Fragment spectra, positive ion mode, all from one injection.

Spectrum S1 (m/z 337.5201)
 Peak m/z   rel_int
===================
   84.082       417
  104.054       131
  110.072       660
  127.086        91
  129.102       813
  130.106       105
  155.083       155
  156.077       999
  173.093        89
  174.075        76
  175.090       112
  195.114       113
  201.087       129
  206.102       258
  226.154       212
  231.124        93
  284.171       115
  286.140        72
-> Small ions: 129.102 C6H13N2O+, 127.086 C6H11N2O+. No confident formula. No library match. Retention time: 0.4 min.

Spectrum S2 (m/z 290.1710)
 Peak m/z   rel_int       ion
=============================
   72.083        23
   74.061       123 C3H8NO+
   84.045        74 C4H6NO+
   84.084        19
  100.076        71 C5H10NO+ loss of C7H14N2O4
  101.071       198 C4H9N2O+ loss of C8H15NO4
  110.070        23
  118.087       229 C5H12NO2+ loss of C7H12N2O3
  119.093        24
  127.086        36
  128.072        29
  129.065        24
  143.117       105 C7H15N2O+ loss of C5H9NO4
  145.097       999 C6H13N2O2+ loss of C6H11NO3
  146.099        57
  169.093        19
  173.092        86 C7H13N2O3+ loss of C5H11NO2
  189.123       201 C8H17N2O3+ loss of C4H7NO2
-> Tentatively Thr-Ala-Val, CC(NC(=O)C(N)C(C)O)C(=O)NC(C(=O)O)C(C)C or a related isomer (C12H23N3O5, [M+H]+). Class: Carboxylic acids and derivatives. Retention time: 0.5 min.
Ranked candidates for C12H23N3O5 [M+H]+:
53% Thr-Ala-Val, CC(NC(=O)C(N)C(C)O)C(=O)NC(C(=O)O)C(C)C
47% none of these

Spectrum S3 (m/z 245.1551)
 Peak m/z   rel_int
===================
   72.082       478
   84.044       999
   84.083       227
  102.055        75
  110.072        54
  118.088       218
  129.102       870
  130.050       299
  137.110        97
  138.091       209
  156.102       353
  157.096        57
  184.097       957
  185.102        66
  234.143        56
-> No confident formula. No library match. Retention time: 0.5 min.

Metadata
Source given for the study: food metagenome
Instrument: maXis
Method: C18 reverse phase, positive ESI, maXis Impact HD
Extract: ethanol-water
Material: food
Dataset: GFOP - Food - Plate1-26;28
Tags: Food, Global FoodOmics, GFOP, Beverage
